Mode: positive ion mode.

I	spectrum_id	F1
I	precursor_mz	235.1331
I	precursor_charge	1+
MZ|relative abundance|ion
131.086|27|C10H11+
143.086|22|C11H11+ loss of C3H8O3
145.101|28|C11H13+ loss of C3H6O3
157.101|26|C12H13+ loss of C2H6O3
161.096|28|C11H13O+ loss of C3H6O2
175.075|36|C11H11O2+ loss of C3H8O
175.112|34|C12H15O+ loss of C2H4O2
189.091|100|C12H13O2+ loss of C2H6O
191.070|37|C11H11O3+ loss of C3H8
216.102|41|
217.086|53|
217.105|41|
217.123|37|C14H17O2+ loss of H2O
235.133|45|C14H19O3+ (precursor)
Annotation: Likely formula C14H18O3 ([M+H]+, ion C14H19O3+). Estimated probability 0.84. tR 195 s.

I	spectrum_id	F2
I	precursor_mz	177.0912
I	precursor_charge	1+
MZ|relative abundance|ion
91.054|65|C7H7+ loss of C4H6O2
99.068|10|
117.070|33|C9H9+ loss of C2H4O2
119.049|38|C8H7O+ loss of C3H6O
119.086|19|C9H11+ loss of C2H2O2
131.086|32|C10H11+ loss of CH2O2
134.096|91|
135.100|19|
137.060|27|C8H9O2+ loss of C3H4
145.028|10|
147.080|63|C10H11O+ loss of CH2O
149.096|11|C10H13O+ loss of CO
159.080|43|C11H11O+ loss of H2O
177.091|100|C11H13O2+ (precursor)
Annotation: Composition C11H13O2+; not identified further. Estimated probability 0.99. tR 195 s.

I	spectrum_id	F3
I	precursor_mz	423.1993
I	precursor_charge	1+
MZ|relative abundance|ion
97.040|18|
109.065|3|C7H9O+
124.039|7|
137.060|6|C8H9O2+
233.165|17|
249.124|6|
361.198|10|C19H30NaO5+ loss of CH2O3
387.218|8|
403.121|3|
405.141|7|
405.188|59|C20H30NaO7+ loss of H2O
405.227|4|
406.189|7|
423.198|100|C20H32NaO8+ (precursor)
Annotation: Ion formula probably C20H32NaO8+. Estimated probability 0.63. tR 197 s.

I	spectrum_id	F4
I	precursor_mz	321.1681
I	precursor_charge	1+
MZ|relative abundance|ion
71.049|3|C4H7O+
99.044|2|C5H7O2+
109.065|3|C7H9O+
119.086|2|C9H11+
137.060|3|C8H9O2+
161.096|3|C11H13O+
260.165|3|
285.148|4|
302.175|3|
303.122|3|
303.159|5|
304.028|3|
304.191|2|
321.168|100|C16H26NaO5+ (precursor)
Annotation: Ion formula probably C16H26NaO5+. This ion alone may not settle the call. Estimated probability 0.65. tR 197 s.

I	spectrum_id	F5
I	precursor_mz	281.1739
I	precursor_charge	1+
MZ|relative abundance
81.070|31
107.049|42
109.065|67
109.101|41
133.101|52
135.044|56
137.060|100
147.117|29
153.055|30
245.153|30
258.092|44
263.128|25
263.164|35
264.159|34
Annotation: Mass differences fit H2O to 263.164, 2 H2O to 245.153. Low-mass fragments fit 153.055 C8H9O3+, 147.117 C11H15+, 137.060 C8H9O2+, 109.101 C8H13+, 109.065 C7H9O+, 107.049 C7H7O+, 81.070 C6H9+. No confident formula. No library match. tR 197 s.

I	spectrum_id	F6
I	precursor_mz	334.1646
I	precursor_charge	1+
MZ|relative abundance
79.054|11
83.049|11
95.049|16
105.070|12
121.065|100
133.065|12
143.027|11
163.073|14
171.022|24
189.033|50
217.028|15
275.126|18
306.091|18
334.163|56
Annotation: Tentative formulas, best first: C18H24NO5+ 0.68. If C18H24NO5+: peaks explained: 133.065 C9H9O+, 121.065 C8H9O+, 105.070 C8H9+, 95.049 C6H7O+, 83.049 C5H7O+, 79.054 C6H7+. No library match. tR 198 s.

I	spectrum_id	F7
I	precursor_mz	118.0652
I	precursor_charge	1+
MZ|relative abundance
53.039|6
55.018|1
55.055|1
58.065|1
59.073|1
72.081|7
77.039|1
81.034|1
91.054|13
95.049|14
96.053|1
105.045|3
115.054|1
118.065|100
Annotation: Composition C8H8N+; not identified further. tR 199 s.

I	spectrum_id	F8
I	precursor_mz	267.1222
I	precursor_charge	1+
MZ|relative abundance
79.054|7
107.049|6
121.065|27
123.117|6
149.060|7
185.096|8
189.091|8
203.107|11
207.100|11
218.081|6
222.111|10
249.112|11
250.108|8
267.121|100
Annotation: Mass differences fit H2O to 249.112, C2H4O2 to 207.100, CH2O2 + H2O to 203.107, C6H10O4 to 121.065. Low-mass fragments fit 123.117 C9H15+, 121.065 C8H9O+, 107.049 C7H7O+, 79.054 C6H7+. No confident formula. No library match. tR 201 s.

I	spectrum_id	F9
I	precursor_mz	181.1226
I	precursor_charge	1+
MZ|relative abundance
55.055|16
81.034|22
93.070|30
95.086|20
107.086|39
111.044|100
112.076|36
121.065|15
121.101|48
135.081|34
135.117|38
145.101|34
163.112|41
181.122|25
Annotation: Mass differences fit H2O to 163.112, 2 H2O to 145.101, CH2O2 to 135.117, C2H6O to 135.081. Low-mass fragments fit 163.112 C11H15O+, 135.117 C10H15+, 135.081 C9H11O+, 121.065 C8H9O+, 112.076 C6H10NO+, 111.044 C6H7O2+, 107.086 C8H11+, 95.086 C7H11+, 93.070 C7H9+, 81.034 C5H5O+, 55.055 C4H7+. No confident formula. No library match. tR 202 s.

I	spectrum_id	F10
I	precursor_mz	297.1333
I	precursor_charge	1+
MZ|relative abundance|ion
60.045|30|
95.049|24|C6H7O+
141.055|100|C7H9O3+
173.096|26|C12H13O+
191.107|49|C12H15O2+
193.086|52|C11H13O3+
201.091|25|C13H13O2+ loss of C2H8O4
219.102|30|C13H15O3+ loss of C2H6O3
233.154|27|
247.097|28|C14H15O4+ loss of CH6O2
261.149|33|
265.107|66|C14H17O5+ loss of CH4O
279.159|49|
297.134|56|C15H21O6+ (precursor)
Annotation: Likely formula C15H20O6 ([M+H]+, ion C15H21O6+). Estimated probability 0.89. tR 202 s.

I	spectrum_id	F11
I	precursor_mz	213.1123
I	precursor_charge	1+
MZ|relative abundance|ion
57.070|9|C4H9+
93.070|12|C7H9+
95.086|8|C7H11+
111.044|45|C6H7O2+
121.101|26|
131.086|23|C10H11+ loss of CH6O4
133.101|13|
149.096|100|C10H13O+ loss of CH2O2 + H2O
151.112|83|C10H15O+ loss of CH2O3
167.107|55|C10H15O2+ loss of CH2O2
172.097|30|
177.091|59|C11H13O2+ loss of 2 H2O
195.102|83|C11H15O3+ loss of H2O
213.112|52|C11H17O4+ (precursor)
Annotation: Likely formula C11H16O4 ([M+H]+, ion C11H17O4+). A better scan would help confirm this. Estimated probability 0.78. tR 203 s.

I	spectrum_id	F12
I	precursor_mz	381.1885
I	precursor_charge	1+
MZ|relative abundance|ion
95.049|2|
109.101|7|C8H13+
127.112|4|C8H15O+
147.117|2|
173.071|4|
193.084|68|C9H14NaO3+
194.087|4|
211.094|3|C9H16NaO4+
336.086|2|
345.167|4|
345.206|3|
363.178|10|C18H28NaO6+ loss of H2O
363.218|3|
381.188|100|C18H30NaO7+ (precursor)
Annotation: Likely formula C18H30O7 ([M+Na]+, ion C18H30NaO7+). Estimated probability 0.85. tR 203 s.
Possible structures for C18H30O7 [M+Na]+ (probability): CC(=CC(=O)O)C=C(C)CC(C)(O)CCCCC(O)C(CO)C(=O)O (6%) | O=C(O)CCCCC=CCC(O)C(O)C(=O)CCCCCCC(=O)O (in silico) (4%) | none of these (90%)

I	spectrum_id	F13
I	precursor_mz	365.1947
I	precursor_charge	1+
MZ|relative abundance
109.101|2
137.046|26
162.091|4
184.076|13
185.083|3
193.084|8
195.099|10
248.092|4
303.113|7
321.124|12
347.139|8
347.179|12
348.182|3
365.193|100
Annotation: Low-mass fragments fit 137.046 C5H5N4O+, 109.101 C8H13+. No confident formula. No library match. tR 204 s.

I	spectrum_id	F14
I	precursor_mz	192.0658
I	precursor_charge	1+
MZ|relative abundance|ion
105.070|4|
131.086|7|
133.065|5|C9H9O+ loss of CHNO2
133.101|6|
145.101|6|
146.060|100|C9H8NO+ loss of CH2O2
147.064|5|
147.081|7|
151.075|4|
173.096|4|
174.055|14|C10H8NO2+ loss of H2O
175.075|4|
192.064|25|C10H10NO3+ (precursor)
Annotation: Composition C10H10NO3+; not identified further. A better scan would help confirm this. Estimated probability 0.94. tR 204 s.

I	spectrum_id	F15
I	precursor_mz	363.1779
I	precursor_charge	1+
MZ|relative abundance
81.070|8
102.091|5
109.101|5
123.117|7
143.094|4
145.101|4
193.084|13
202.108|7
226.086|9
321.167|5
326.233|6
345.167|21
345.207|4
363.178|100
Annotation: Mass differences fit H2O to 345.167, C2H2O to 321.167. Low-mass fragments fit 145.101 C11H13+, 123.117 C9H15+, 109.101 C8H13+, 102.091 C5H12NO+, 81.070 C6H9+. No confident formula. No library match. tR 204 s.

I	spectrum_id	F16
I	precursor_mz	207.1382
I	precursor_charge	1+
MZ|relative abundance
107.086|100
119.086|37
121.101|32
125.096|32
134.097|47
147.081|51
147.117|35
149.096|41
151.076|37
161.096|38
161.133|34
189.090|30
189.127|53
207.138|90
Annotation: Mass differences fit H2O to 189.127, C2H6O to 161.096, C4H8 to 151.076, C2H4O2 to 147.117. Tentative formulas, best first: C13H19O2+ 0.90. If C13H19O2+: fragment formulas: 189.127 C13H17O+, 161.133 C12H17+, 161.096 C11H13O+, 151.076 C9H11O2+, 149.096 C10H13O+, 147.117 C11H15+, 147.081 C10H11O+, 125.096 C8H13O+, 119.086 C9H11+, 107.086 C8H11+. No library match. tR 205 s.

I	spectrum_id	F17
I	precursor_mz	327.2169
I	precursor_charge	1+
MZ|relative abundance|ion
81.070|80|C6H9+
93.070|82|C7H9+
95.086|71|C7H11+
100.112|88|
107.086|62|C8H11+
119.086|79|C9H11+
145.101|66|C11H13+
154.123|68|
159.117|67|C12H15+
161.133|98|C12H17+
172.133|100|
254.212|92|
273.185|77|C18H25O2+ loss of 3 H2O
281.151|77|
Annotation: Likely formula C18H30O5 ([M+H]+, ion C18H31O5+). A better scan would help confirm this. Estimated probability 0.90. tR 205 s.

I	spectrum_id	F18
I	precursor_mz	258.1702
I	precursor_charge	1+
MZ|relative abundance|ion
72.081|88|
81.070|35|C6H9+
86.096|93|
95.086|32|C7H11+
144.044|78|
159.081|22|C11H11O+ loss of C2H13NO3
160.133|100|C8H18NO2+ loss of C5H6O2
191.107|47|C12H15O2+ loss of CH9NO2
198.112|23|C10H16NO3+ loss of C3H8O
227.081|34|
231.065|51|
240.029|64|
241.097|65|
243.002|27|
Annotation: Ion formula probably C13H24NO4+. Estimated probability 0.81. tR 205 s.

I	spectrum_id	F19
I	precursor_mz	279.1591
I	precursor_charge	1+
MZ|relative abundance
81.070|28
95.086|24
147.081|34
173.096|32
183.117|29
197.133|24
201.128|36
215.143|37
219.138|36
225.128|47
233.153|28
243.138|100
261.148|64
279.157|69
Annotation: Mass differences fit H2O to 261.148, 2 H2O to 243.138, 3 H2O to 225.128, CH2O2 + H2O to 215.143. Low-mass fragments fit 95.086 C7H11+, 81.070 C6H9+. No confident formula. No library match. tR 206 s.

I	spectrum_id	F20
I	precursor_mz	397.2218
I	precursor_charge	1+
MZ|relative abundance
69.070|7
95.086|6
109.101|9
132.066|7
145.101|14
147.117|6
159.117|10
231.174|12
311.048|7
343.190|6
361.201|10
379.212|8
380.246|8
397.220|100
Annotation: Mass differences fit H2O to 379.212, 2 H2O to 361.201, 3 H2O to 343.190. Low-mass fragments fit 159.117 C12H15+, 147.117 C11H15+, 145.101 C11H13+, 132.066 C5H10NO3+, 109.101 C8H13+, 95.086 C7H11+, 69.070 C5H9+. No confident formula. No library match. tR 207 s.

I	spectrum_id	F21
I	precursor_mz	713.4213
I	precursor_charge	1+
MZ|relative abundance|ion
81.070|9|C6H9+
84.081|24|C5H10N+
102.091|7|C5H12NO+
115.039|8|C5H7O3+
123.117|28|C9H15+
159.065|20|C7H11O4+
166.159|7|C11H20N+
202.108|6|C9H16NO4+
216.123|100|C10H18NO4+
242.139|6|C12H20NO4+
285.181|7|C14H25N2O4+
298.201|27|C16H28NO4+
499.302|10|C25H43N2O8+
713.421|22|C36H61N2O12+ (precursor)
Annotation: Ion formula probably C36H61N2O12+. Estimated probability 0.67. tR 207 s.

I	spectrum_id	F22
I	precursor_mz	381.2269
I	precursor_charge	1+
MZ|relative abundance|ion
107.086|32|C8H11+
109.101|61|C8H13+
121.101|33|
123.044|36|C7H7O2+
145.101|47|C11H13+
147.117|34|C11H15+
171.092|31|
193.084|100|
205.159|31|C14H21O+
211.094|40|
327.195|51|C21H27O3+ loss of 3 H2O
345.206|56|C21H29O4+ loss of 2 H2O
363.178|89|
363.218|44|
Annotation: Ion formula probably C21H33O6+. Estimated probability 0.58. tR 207 s.
Possible structures for C21H32O6 [M+H]+ (probability): CC12CCC(O)CC1CCC1C2C(=O)CC2(C)C1CCC2(O)C(O)C(=O)O (14%) | none of these (86%)

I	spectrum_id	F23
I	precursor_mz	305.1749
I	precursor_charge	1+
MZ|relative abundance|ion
109.065|27|C7H9O+
113.060|82|C6H9O2+
131.086|33|C10H11+
135.081|18|C9H11O+
137.060|27|C8H9O2+
203.107|20|C13H15O2+
206.093|35|
209.133|33|C16H17+ loss of C2H8O4
227.143|20|C16H19O+ loss of C2H6O3
261.070|100|
269.154|23|C18H21O2+ loss of 2 H2O
287.164|62|C18H23O3+ loss of H2O
288.196|35|
305.174|50|C18H25O4+ (precursor)
Annotation: Composition C18H25O4+; not identified further. Estimated probability 0.90. tR 207 s.
Possible structures for C18H24O4 [M+H]+ (probability): Latanoprost intermediate, O=C1CC2C(CC(O)C2CCC(O)CCc2ccccc2)O1 (38%) | CC(C(=O)O)=C1C(=O)CC2C1(C)CCC1CC(=O)CCC12C (4%) | none of these (58%)

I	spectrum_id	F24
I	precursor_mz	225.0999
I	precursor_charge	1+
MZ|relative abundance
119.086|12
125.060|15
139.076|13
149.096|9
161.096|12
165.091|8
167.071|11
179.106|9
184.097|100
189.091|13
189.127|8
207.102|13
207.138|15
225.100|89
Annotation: Low-mass fragments fit 167.071 C9H11O3+, 149.096 C10H13O+, 119.086 C9H11+. No confident formula. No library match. tR 208 s.

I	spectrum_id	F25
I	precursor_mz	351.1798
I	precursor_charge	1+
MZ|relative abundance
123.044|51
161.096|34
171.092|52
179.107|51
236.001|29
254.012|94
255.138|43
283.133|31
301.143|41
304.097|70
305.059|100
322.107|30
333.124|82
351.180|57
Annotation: Low-mass fragments fit 171.092 C11H11N2+, 123.044 C7H7O2+. No confident formula. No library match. tR 209 s.

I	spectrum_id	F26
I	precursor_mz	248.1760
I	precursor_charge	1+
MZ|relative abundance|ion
85.065|3|
105.070|3|
144.081|100|C10H10N+
145.084|8|
154.086|5|
186.091|5|
189.090|4|
203.118|54|C12H15N2O+ loss of C2H7N
204.122|5|
206.045|4|
207.099|6|
213.128|6|
220.061|3|
231.137|5|
Annotation: Tentatively tryptamine-C4:0, CCCC(=O)NCCc1c[nH]c2ccccc12 or a related isomer (C14H18N2O, [M+NH4]+). Likely class: Indoles and derivatives. Estimated probability 0.62. tR 209 s.
Possible structures for C14H18N2O [M+NH4]+ (probability): tryptamine-C4:0, CCCC(=O)NCCc1c[nH]c2ccccc12 (18%) | none of these (82%)

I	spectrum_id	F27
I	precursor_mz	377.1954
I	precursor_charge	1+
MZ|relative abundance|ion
87.044|57|C4H7O2+
109.101|64|C8H13+
124.039|58|
145.101|54|C11H13+
157.101|45|C12H13+
227.143|47|C16H19O+
295.170|40|C20H23O2+ loss of CH6O4
323.161|44|
330.206|100|
341.175|96|C21H25O4+ loss of 2 H2O
358.202|42|
359.034|43|
359.146|61|
359.187|99|
Annotation: Likely formula C21H28O6 ([M+H]+, ion C21H29O6+). A better scan would help confirm this. Estimated probability 0.79. tR 209 s.
Possible structures for C21H28O6 [M+H]+ (probability): CC12OC=C3CCC4C(C(=O)OC(CO1)C32)C(O)C=C1CC(O)CCC14C (9%) | CC12CCC(O)CC1=CCC1C(=O)OC3COC4(C)OC=C(CCC12)C34O (5%) | none of these (86%)

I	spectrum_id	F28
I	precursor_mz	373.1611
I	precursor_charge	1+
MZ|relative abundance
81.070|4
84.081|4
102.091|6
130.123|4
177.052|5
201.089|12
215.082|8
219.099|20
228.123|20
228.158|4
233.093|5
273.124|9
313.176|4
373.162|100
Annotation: Low-mass fragments fit 130.123 C7H16NO+, 102.091 C5H12NO+, 84.081 C5H10N+, 81.070 C6H9+. Commonly read as 84.081 (lysine or pipecolate immonium), though other structures fit. No confident formula. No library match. tR 209 s.

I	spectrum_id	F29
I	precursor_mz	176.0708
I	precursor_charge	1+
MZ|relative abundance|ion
95.049|2|
107.049|4|C7H7O+ loss of C3H3NO
117.070|4|C9H9+ loss of CHNO2
121.065|3|C8H9O+ loss of C2HNO
130.065|61|C9H8N+ indolylmethyl (quinolinium)
131.069|4|
131.085|5|
134.060|10|C8H8NO+ loss of C2H2O
159.081|5|
176.071|100|C10H10NO2+ (precursor)
Annotation: Likely Indole-3-acetic acid, O=C(O)Cc1c[nH]c2ccccc12 (C10H9NO2, [M+H]+). Likely class: Indoles and derivatives. Estimated probability 0.72. tR 210 s.
Possible structures for C10H9NO2 [M+H]+ (probability): Indole-3-acetic acid, O=C(O)Cc1c[nH]c2ccccc12 (72%) | none of these (28%)

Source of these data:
Species: Alternaria
Acquired on: Q Exactive
This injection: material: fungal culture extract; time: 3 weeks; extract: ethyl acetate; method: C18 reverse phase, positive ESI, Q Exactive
Project: Chemical and Genetic Fungal Diversity
MassIVE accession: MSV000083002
